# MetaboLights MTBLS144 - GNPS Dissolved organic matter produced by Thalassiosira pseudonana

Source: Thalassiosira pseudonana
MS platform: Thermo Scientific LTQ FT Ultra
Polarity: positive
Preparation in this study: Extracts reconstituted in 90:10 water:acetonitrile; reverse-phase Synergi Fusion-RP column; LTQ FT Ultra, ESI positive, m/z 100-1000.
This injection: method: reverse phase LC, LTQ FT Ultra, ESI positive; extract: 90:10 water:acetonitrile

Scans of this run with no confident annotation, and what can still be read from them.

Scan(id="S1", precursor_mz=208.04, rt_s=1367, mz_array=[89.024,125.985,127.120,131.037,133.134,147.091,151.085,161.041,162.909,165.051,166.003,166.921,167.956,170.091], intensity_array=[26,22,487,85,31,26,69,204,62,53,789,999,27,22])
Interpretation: Likely inorganic or metal-containing ion. A better scan would help confirm this.

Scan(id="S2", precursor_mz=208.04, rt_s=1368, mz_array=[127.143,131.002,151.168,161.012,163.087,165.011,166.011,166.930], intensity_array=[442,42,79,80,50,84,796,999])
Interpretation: Likely inorganic or metal-containing ion. A better scan would help confirm this.

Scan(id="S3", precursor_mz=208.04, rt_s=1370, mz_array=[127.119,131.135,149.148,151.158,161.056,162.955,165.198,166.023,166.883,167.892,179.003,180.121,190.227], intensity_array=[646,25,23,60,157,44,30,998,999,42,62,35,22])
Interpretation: Likely inorganic or metal-containing ion. A better scan would help confirm this.

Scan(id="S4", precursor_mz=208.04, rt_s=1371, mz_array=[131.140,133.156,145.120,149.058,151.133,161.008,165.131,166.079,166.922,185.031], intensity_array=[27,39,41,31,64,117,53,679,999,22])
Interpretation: Likely inorganic or metal-containing ion. A better scan would help confirm this.

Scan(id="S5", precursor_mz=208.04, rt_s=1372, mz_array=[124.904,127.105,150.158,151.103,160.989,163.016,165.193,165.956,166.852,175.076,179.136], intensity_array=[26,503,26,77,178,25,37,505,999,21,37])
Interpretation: Likely inorganic or metal-containing ion. A better scan would help confirm this.

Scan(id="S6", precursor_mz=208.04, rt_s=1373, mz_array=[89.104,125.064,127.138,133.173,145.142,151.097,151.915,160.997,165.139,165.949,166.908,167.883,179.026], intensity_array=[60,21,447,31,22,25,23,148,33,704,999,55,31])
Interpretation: Likely inorganic or metal-containing ion.

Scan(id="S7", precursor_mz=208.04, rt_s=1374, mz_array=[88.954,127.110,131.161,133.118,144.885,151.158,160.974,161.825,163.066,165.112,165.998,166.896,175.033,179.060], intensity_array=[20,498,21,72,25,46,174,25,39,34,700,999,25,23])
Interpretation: Likely inorganic or metal-containing ion. A better scan would help confirm this.

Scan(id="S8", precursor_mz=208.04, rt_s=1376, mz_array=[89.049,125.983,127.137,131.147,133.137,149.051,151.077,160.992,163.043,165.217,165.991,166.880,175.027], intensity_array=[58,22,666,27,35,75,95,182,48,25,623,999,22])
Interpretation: Likely inorganic or metal-containing ion. A better scan would help confirm this.

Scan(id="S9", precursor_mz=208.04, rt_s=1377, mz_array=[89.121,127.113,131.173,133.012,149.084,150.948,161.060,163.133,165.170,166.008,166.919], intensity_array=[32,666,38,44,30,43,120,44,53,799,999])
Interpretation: Likely inorganic or metal-containing ion. A better scan would help confirm this.

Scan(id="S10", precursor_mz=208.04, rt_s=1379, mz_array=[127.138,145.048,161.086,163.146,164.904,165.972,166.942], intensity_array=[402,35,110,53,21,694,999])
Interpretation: Likely inorganic or metal-containing ion. A better scan would help confirm this.

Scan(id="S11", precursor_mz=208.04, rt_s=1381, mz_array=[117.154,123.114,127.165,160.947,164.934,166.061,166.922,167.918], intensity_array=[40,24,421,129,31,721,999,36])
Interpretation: Likely inorganic or metal-containing ion. A better scan would help confirm this.

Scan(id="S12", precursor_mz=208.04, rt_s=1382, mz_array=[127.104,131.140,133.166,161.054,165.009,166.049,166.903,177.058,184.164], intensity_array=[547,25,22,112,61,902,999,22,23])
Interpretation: Likely inorganic or metal-containing ion. A better scan would help confirm this.

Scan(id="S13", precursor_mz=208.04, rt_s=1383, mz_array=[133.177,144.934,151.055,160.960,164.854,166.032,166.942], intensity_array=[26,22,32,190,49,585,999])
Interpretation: Likely inorganic or metal-containing ion. A better scan would help confirm this.

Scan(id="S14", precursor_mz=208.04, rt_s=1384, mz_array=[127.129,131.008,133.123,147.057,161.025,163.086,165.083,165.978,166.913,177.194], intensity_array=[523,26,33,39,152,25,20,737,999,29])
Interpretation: Likely inorganic or metal-containing ion. A better scan would help confirm this.

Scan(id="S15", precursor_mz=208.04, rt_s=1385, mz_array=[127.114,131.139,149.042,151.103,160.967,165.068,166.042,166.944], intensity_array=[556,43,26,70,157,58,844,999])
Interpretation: Likely inorganic or metal-containing ion. A better scan would help confirm this.

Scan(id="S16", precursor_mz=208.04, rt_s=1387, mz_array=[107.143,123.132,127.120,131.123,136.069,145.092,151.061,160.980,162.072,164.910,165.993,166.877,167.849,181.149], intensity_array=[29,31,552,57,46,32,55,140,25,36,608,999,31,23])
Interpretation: Likely inorganic or metal-containing ion. A better scan would help confirm this.

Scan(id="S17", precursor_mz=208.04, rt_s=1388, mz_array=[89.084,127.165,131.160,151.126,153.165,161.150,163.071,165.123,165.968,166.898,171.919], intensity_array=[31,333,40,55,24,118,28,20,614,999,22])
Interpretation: Likely inorganic or metal-containing ion. A better scan would help confirm this.

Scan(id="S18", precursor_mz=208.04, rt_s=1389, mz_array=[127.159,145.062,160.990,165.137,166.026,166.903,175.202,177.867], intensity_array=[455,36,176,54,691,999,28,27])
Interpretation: Likely inorganic or metal-containing ion. A better scan would help confirm this.

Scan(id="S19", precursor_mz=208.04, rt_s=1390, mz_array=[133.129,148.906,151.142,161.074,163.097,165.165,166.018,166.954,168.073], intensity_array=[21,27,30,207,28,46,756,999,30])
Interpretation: Likely inorganic or metal-containing ion. A better scan would help confirm this.

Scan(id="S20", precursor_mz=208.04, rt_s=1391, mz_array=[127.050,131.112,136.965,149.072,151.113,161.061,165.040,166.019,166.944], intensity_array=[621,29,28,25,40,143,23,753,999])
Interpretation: Likely inorganic or metal-containing ion. A better scan would help confirm this.

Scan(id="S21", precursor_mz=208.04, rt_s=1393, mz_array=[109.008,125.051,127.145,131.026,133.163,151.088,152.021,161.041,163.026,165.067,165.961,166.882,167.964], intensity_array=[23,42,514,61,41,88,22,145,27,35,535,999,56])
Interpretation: Likely inorganic or metal-containing ion. A better scan would help confirm this.

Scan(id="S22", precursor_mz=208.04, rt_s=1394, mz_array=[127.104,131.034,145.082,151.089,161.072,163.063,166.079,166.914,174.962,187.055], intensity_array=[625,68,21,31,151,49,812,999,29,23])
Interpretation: Likely inorganic or metal-containing ion. A better scan would help confirm this.

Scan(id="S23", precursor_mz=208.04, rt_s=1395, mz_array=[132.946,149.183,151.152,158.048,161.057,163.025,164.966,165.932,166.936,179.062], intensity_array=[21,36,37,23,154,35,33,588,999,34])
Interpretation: Likely inorganic or metal-containing ion. A better scan would help confirm this.

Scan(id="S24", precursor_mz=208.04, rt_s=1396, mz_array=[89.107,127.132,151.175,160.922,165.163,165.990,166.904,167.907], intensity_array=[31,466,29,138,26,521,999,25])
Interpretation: Likely inorganic or metal-containing ion. A better scan would help confirm this.

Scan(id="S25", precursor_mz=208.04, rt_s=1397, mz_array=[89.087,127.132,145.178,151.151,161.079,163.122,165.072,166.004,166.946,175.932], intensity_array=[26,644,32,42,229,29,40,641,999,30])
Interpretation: Likely inorganic or metal-containing ion. A better scan would help confirm this.
